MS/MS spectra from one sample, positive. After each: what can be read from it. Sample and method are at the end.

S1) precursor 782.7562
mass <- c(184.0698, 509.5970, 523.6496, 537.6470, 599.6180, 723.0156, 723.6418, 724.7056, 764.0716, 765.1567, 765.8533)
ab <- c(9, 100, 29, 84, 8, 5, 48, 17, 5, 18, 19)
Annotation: Best ion formula, uncertain: C49H100NO5+. This scan alone may not settle the call. Eluted at 4305 s.

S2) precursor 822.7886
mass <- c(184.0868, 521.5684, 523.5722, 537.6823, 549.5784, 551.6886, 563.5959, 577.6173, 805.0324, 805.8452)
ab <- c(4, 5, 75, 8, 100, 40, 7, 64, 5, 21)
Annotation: Best ion formula, uncertain: C52H104NO5+. This scan alone may not settle the call. Eluted at 4329 s.

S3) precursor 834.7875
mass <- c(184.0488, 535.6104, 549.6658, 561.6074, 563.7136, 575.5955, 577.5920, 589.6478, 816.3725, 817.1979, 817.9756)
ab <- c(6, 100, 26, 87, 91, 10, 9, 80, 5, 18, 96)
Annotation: Best ion formula, uncertain: C53H104NO5+. This scan alone may not settle the call. Eluted at 4305 s.

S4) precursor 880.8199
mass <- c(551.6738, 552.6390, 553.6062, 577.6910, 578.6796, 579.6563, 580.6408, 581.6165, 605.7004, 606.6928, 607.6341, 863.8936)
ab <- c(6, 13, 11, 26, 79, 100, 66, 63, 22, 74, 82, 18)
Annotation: Best ion formula, uncertain: C55H108NO6+. The selected precursor is its M+2 isotope peak. Eluted at 4313 s.

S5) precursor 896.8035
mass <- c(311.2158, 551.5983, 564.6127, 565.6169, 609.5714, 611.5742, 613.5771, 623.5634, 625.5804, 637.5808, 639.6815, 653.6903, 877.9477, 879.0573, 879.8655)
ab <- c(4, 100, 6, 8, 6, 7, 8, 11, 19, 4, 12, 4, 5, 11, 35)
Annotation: Best ion formula, uncertain: C58H106NO5+. This scan alone may not settle the call. Confidence 0.72. Eluted at 4315 s.
Peak assignments: 639.6815 C46H87+ | 625.5804 C42H75NO2+• | 613.5771 C38H77O5+ | 611.5742 C42H75O2+

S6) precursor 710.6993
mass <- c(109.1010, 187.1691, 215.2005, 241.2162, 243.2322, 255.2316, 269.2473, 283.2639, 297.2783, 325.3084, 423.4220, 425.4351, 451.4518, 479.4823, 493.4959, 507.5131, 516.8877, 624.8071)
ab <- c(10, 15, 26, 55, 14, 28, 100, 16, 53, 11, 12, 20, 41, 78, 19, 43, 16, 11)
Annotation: Ion C45H92NO4+, likely [M+NH4]+ of C45H88O4; structure open. Confidence 0.76. Eluted at 4297 s.
Peak assignments: 507.5131 C34H67O2+ | 479.4823 C32H63O2+ | 451.4518 C30H59O2+ | 425.4351 C28H57O2+ | 297.2783 C19H37O2+ | 283.2639 C18H35O2+ | 269.2473 C17H33O2+ | 255.2316 C16H31O2+ | 243.2322 C15H31O2+ | 241.2162 C15H29O2+ | 215.2005 C13H27O2+ | 187.1691 C11H23O2+ | 109.1010 C8H13+

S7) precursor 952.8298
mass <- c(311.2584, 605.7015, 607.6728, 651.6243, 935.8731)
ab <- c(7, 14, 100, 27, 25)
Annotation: Best ion formula, uncertain: C61H110NO6+. Eluted at 4301 s.

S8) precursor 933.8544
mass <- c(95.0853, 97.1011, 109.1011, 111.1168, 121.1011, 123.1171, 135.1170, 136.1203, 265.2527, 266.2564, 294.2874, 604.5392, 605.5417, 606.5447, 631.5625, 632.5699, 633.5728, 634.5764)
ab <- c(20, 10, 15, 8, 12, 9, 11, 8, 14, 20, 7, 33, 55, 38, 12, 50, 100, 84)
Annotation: Best ion formula, uncertain: C58H113N2O6+. This ion alone may not settle the call. Confidence 0.56. Eluted at 4322 s.
Peak assignments: 634.5764 C40H76NO4+ | 631.5625 C36H75N2O6+ | 606.5447 C38H72NO4+ | 265.2527 C18H33O+ | 135.1170 C10H15+ | 123.1171 C9H15+ | 121.1011 C9H13+ | 111.1168 C8H15+ | 109.1011 C8H13+ | 97.1011 C7H13+ | 95.0853 C7H11+

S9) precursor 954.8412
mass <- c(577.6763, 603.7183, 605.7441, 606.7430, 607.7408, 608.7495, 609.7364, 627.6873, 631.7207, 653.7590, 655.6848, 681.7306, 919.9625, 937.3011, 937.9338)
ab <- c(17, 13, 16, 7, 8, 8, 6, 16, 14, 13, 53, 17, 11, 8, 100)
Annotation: Best ion formula, uncertain: C61H112NO6+. This scan alone may not settle the call. Eluted at 4298 s.

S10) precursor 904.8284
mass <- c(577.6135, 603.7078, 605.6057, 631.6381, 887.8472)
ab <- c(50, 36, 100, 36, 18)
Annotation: Composition C57H110NO6+; not identified further. This scan alone may not settle the call. Eluted at 4313 s.

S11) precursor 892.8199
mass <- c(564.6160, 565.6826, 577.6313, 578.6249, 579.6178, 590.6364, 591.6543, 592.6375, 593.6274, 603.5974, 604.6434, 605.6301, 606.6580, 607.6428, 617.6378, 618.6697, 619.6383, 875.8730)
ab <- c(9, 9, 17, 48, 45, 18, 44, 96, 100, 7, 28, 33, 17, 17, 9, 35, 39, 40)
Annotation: Best ion formula, uncertain: C56H108NO6+. The selected precursor is its M+2 isotope peak. Eluted at 4301 s.

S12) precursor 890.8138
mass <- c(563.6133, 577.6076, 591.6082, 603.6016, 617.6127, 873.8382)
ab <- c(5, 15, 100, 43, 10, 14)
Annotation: Best ion formula, uncertain: C56H108NO6+. Eluted at 4291 s.
Peak assignments: 591.6082 C40H79O2+ | 563.6133 C39H79O+

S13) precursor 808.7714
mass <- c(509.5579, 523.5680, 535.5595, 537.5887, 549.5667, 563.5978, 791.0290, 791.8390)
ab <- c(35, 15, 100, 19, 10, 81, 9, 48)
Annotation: Best ion formula, uncertain: C51H102NO5+. This scan alone may not settle the call. Eluted at 4303 s.

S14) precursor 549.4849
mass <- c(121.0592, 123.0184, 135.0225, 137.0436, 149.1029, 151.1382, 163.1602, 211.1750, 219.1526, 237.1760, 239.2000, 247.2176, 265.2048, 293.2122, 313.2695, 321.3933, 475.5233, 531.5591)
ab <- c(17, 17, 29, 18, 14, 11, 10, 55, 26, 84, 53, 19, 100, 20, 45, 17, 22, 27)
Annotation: Composition C35H65O4+; not identified further. This scan alone may not settle the call. Eluted at 4309 s.

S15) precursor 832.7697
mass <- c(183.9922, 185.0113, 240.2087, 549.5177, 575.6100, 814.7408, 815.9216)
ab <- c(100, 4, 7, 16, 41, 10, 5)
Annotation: Best ion formula, uncertain: C53H102NO5+. This scan alone may not settle the call. Some main peaks are unassigned, so the spectrum may be mixed. Eluted at 4297 s.

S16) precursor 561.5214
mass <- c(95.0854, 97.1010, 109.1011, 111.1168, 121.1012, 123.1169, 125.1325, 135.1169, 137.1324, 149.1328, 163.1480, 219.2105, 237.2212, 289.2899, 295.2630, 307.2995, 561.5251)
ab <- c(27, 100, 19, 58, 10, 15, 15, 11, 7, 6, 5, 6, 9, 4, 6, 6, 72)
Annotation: Tentative formulas, best first: C37H69O3+ 0.86. If C37H69O3+: fragments: 307.2995 C21H39O+, 295.2630 C19H35O2+, 289.2899 C21H37+, 237.2212 C16H29O+, 219.2105 C16H27+, 163.1480 C12H19+, 149.1328 C11H17+, 137.1324 C10H17+, 135.1169 C10H15+, 125.1325 C9H17+, 123.1169 C9H15+, 121.1012 C9H13+, 111.1168 C8H15+, 109.1011 C8H13+, 97.1010 C7H13+, 95.0854 C7H11+. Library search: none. Eluted at 4309 s.

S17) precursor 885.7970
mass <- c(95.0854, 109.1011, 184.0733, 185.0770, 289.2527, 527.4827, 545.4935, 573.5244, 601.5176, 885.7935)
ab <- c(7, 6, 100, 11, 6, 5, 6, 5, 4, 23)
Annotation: By mass alone: 109.1011 C8H13+, 95.0854 C7H11+. Formula: undetermined. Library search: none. Eluted at 4294 s.

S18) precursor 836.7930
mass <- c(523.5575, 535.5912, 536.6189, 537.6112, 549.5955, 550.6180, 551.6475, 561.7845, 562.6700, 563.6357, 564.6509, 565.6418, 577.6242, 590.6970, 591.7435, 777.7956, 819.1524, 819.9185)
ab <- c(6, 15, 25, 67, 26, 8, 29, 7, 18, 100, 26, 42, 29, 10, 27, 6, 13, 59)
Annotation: Best ion formula, uncertain: C53H104NO5+. The selected precursor is its M+2 isotope peak. Eluted at 4310 s.

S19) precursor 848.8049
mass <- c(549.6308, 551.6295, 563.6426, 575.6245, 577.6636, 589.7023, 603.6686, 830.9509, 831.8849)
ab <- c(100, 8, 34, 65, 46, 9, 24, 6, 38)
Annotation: Best ion formula, uncertain: C54H106NO5+. Eluted at 4329 s.

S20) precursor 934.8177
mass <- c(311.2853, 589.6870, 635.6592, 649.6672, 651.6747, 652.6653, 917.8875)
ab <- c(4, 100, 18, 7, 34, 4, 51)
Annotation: Best ion formula, uncertain: C61H108NO5+. This scan alone may not settle the call. Eluted at 4289 s.

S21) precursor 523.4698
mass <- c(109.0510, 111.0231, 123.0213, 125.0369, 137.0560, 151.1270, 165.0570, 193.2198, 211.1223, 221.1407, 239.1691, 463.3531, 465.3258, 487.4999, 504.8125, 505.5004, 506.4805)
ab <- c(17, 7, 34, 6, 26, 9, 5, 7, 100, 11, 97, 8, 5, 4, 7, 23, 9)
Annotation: Composition C33H63O4+; not identified further. This scan alone may not settle the call. Eluted at 4311 s.

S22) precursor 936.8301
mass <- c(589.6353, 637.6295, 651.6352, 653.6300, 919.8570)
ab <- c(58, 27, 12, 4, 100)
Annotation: Best ion formula, uncertain: C61H110NO5+. This scan alone may not settle the call. Eluted at 4303 s.

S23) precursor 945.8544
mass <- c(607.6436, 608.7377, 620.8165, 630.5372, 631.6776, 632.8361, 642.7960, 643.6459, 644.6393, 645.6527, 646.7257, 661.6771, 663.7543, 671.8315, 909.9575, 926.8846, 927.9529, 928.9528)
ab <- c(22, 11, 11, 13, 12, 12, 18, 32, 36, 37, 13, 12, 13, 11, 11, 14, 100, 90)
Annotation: Best ion formula, uncertain: C59H113N2O6+. This ion alone may not settle the call. Eluted at 4317 s.

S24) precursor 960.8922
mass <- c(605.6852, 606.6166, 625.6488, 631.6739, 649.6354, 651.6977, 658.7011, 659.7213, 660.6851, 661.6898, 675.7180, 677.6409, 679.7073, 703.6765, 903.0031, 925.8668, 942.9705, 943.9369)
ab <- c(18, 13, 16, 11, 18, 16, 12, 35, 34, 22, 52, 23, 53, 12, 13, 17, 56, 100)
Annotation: Best ion formula, uncertain: C61H118NO6+. Eluted at 4327 s.

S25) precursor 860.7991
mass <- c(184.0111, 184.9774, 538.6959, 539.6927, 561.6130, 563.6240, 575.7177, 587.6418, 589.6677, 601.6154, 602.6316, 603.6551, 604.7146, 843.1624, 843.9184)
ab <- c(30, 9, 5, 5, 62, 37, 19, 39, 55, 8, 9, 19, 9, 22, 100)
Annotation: Best ion formula, uncertain: C55H106NO5+. This scan alone may not settle the call. Eluted at 4311 s.

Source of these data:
Source: Homo sapiens
Mass spectrometer: LTQ Orbitrap Velos
Preparation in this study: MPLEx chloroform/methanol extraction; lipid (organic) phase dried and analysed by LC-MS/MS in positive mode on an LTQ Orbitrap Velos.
Sample: material: Calu-3 2B4 cells; treatment: mock infection; method: lipidomics, positive mode; time: 24 hours
Project: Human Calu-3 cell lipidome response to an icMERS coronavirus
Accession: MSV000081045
